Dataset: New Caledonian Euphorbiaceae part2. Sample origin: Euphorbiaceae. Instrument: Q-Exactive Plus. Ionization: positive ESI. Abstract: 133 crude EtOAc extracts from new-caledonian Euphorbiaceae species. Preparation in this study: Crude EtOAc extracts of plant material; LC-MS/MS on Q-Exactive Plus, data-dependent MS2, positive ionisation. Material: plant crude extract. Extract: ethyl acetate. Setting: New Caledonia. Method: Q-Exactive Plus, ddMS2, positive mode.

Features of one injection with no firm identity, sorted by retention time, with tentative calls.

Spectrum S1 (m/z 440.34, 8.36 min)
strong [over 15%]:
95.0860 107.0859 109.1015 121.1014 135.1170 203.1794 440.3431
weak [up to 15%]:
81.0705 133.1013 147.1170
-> Fragments with one fitting formula: 147.1170 C11H15+, 135.1170 C10H15+, 133.1013 C10H13+, 109.1015 C8H13+, 107.0859 C8H11+, 95.0860 C7H11+, 81.0705 C6H9+.

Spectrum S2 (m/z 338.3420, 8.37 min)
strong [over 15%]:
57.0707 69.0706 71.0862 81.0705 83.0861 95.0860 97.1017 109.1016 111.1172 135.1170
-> Fragments with one fitting formula: 135.1170 C10H15+, 111.1172 C8H15+, 109.1016 C8H13+, 97.1017 C7H13+, 95.0860 C7H11+, 83.0861 C6H11+, 81.0705 C6H9+.

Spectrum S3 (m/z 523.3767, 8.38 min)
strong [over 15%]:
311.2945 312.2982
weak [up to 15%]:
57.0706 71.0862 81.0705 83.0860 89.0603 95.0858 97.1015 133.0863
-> Fragments with one fitting formula: 89.0603 C4H9O2+.

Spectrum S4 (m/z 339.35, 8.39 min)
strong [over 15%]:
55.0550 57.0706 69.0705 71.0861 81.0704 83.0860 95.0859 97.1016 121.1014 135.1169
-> Fragments with one fitting formula: 135.1169 C10H15+, 97.1016 C7H13+, 95.0859 C7H11+, 83.0860 C6H11+, 81.0704 C6H9+, 71.0861 C5H11+, 69.0705 C5H9+.

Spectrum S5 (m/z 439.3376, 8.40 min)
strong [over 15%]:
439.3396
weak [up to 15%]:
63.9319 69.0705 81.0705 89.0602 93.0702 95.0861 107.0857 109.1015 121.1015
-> Fragments with one fitting formula: 109.1015 C8H13+, 107.0857 C8H11+, 95.0861 C7H11+, 93.0702 C7H9+, 89.0602 C4H9O2+, 81.0705 C6H9+, 69.0705 C5H9+.

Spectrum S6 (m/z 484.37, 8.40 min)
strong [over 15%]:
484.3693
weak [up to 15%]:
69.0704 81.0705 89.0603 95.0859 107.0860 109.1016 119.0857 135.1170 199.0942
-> Fragments with one fitting formula: 135.1170 C10H15+, 119.0857 C9H11+, 109.1016 C8H13+, 107.0860 C8H11+, 95.0859 C7H11+, 89.0603 C4H9O2+, 81.0705 C6H9+, 69.0704 C5H9+.

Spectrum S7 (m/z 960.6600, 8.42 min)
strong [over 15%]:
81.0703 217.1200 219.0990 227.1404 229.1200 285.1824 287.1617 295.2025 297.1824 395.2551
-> Fragments with one fitting formula: 81.0703 C6H9+.

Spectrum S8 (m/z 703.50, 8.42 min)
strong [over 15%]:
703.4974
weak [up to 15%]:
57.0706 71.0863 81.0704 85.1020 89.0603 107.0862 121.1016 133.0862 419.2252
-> Fragments with one fitting formula: 133.0862 C6H13O3+, 107.0862 C8H11+, 89.0603 C4H9O2+, 81.0704 C6H9+.
